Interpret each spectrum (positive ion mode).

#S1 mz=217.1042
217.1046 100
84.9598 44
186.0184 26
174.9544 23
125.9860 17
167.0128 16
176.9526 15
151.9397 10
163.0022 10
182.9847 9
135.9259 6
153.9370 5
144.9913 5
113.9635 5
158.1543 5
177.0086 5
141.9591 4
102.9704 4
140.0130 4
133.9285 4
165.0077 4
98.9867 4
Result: Reads as inorganic or metal-containing ion. This scan alone may not settle the call. Eluted at 196 s.

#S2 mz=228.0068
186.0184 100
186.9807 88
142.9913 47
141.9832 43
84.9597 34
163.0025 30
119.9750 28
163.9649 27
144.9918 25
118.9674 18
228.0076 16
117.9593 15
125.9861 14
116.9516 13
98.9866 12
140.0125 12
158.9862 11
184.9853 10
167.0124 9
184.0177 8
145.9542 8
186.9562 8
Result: Reads as inorganic or metal-containing ion. Eluted at 187 s.

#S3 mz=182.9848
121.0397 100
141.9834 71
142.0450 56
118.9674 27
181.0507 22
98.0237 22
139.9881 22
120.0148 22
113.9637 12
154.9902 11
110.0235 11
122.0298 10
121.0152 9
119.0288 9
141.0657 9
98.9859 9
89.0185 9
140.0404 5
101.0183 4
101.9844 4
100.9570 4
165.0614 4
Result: Reads as inorganic or metal-containing ion. This scan alone may not settle the call. Eluted at 196 s.

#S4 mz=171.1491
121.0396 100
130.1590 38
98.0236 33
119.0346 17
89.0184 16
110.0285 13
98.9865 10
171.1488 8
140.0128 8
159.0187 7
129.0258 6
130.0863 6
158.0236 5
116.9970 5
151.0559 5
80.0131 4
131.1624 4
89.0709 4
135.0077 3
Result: Ion formula probably C9H19N2O+. This spectrum alone may not be enough to confirm it. Much of the strong signal is not assigned to this ion. Eluted at 197 s.

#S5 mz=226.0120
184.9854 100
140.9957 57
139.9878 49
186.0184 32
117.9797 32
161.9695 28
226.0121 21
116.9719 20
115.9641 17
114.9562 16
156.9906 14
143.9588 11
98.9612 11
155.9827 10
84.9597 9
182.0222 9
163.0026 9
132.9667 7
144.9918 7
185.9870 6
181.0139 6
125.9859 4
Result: Reads as inorganic or metal-containing ion. Eluted at 185 s.

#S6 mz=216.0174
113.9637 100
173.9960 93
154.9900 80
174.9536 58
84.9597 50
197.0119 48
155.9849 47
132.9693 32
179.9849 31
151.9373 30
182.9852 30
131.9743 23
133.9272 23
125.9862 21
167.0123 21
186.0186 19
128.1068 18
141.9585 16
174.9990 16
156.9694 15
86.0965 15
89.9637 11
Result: Reads as inorganic or metal-containing ion. Eluted at 199 s.

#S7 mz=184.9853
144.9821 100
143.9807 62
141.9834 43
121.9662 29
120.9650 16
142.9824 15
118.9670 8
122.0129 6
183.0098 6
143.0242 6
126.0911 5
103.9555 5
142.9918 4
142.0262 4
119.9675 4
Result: Reads as inorganic or metal-containing ion. Eluted at 178 s.

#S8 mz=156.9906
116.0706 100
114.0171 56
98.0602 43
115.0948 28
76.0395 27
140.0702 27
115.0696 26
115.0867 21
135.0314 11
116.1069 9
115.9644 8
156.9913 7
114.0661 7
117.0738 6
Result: Not annotated. Eluted at 178 s.

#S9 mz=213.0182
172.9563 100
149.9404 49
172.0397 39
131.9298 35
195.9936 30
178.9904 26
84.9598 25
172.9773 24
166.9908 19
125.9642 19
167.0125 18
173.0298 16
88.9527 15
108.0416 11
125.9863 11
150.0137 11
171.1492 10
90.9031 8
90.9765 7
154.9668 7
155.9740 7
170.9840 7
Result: Reads as inorganic or metal-containing ion. Eluted at 199 s.

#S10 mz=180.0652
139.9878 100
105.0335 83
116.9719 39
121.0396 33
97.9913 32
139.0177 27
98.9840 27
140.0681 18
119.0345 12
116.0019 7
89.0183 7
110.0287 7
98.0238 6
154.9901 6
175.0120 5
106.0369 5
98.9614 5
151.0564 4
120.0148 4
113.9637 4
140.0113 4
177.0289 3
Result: Ion formula C9H10NO3+; adduct and structure open. Much of the strong signal is not assigned to this ion. Eluted at 190 s.

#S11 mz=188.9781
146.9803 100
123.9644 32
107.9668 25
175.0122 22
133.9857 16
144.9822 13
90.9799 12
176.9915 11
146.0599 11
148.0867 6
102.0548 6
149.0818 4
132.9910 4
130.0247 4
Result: Reads as inorganic or metal-containing ion. Eluted at 178 s.

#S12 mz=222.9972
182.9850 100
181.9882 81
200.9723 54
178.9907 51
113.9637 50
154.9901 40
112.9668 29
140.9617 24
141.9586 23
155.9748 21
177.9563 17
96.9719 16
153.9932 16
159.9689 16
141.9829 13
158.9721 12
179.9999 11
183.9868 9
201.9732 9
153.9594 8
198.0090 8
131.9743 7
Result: Reads as inorganic or metal-containing ion. Eluted at 178 s.

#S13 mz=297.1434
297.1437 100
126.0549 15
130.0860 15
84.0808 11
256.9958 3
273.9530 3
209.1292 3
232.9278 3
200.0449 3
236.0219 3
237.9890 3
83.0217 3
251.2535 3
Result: C14H21N2O5+; most likely C14H20N2O5 as [M+H]+. No structure assigned. This scan alone may not settle the call. Eluted at 190 s.
Ranked candidates: CC(=O)NC(CCCCn1ccc(=O)c(O)c1C)C(=O)O as [M+H]+ (in silico), p=5%; CC(=O)NC(CCCC[n+]1cc(O)cc(CO)c1)C(=O)O as [M]+, p=5%; CC(=O)NC(CCCCn1cc(O)c(=O)cc1C)C(=O)O as [M+H]+ (in silico), p=4%; other, p=86%
Peak formulas, by exact mass: 84.0808 = C5H10N+; 126.0549 = C6H8NO2+; 130.0860 = C6H12NO2+; 209.1292 = C11H17N2O2+ loss of C3H4O3; 297.1437 = precursor

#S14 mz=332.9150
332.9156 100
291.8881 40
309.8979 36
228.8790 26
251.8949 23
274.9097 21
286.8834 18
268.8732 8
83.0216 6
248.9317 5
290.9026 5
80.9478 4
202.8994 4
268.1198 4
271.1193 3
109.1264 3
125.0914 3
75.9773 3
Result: Reads as inorganic or metal-containing ion. Eluted at 178 s.

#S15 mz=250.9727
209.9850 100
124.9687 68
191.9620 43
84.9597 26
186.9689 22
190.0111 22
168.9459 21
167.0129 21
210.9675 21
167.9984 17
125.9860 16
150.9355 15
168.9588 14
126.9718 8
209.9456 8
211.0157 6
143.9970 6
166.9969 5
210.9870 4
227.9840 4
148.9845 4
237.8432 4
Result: Reads as inorganic or metal-containing ion. Eluted at 198 s.

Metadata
Mass spectrometer: Q Exactive
Sample: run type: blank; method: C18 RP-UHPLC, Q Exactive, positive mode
Keywords: Urine, Plasma, metabolomics
